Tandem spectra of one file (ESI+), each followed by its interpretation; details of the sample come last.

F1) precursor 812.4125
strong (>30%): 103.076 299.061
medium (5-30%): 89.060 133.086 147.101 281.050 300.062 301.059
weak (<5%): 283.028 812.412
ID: Likely siloxane background ion. It comes off at 7.6 min.

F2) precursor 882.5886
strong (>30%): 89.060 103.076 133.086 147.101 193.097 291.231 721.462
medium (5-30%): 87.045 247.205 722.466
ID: Low-mass fragments fit 89.060 C4H9O2+, 87.045 C4H7O2+. It comes off at 7.5 min.

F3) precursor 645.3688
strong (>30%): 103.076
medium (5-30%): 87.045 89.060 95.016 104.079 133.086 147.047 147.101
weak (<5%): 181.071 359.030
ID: Low-mass fragments fit 89.060 C4H9O2+, 87.045 C4H7O2+. It comes off at 7.6 min.

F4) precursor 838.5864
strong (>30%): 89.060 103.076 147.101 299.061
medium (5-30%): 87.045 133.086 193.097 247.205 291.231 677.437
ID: Low-mass fragments fit 89.060 C4H9O2+, 87.045 C4H7O2+. It comes off at 7.5 min.

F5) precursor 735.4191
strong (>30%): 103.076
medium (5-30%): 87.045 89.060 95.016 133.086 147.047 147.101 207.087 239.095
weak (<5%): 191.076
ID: Low-mass fragments fit 89.060 C4H9O2+, 87.045 C4H7O2+. It comes off at 7.5 min.

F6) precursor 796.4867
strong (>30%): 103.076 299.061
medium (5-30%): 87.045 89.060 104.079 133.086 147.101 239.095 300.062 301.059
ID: Fragment formulas: 299.061 C9H15O11+, 147.101 C7H15O3+, 103.076 C5H11O2+, 89.060 C4H9O2+. Tentative composition C35H74NO18+. It comes off at 7.6 min.

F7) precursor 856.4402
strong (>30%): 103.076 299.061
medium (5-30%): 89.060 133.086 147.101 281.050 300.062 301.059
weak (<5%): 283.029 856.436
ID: Likely siloxane background ion. It comes off at 7.6 min.

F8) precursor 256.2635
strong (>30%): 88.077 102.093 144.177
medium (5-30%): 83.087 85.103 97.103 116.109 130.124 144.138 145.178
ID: Low-mass fragments fit 116.109 C6H14NO+, 102.093 C5H12NO+, 88.077 C4H10NO+. It comes off at 7.6 min.

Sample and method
Organism: Homo sapiens
Acquired on: Q Exactive
Study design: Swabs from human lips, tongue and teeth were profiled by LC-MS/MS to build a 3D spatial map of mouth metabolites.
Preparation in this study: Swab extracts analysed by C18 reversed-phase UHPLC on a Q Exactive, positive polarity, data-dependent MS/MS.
Material: mouth swab
Method: C18 RP-UHPLC, Q Exactive, positive mode
Dataset: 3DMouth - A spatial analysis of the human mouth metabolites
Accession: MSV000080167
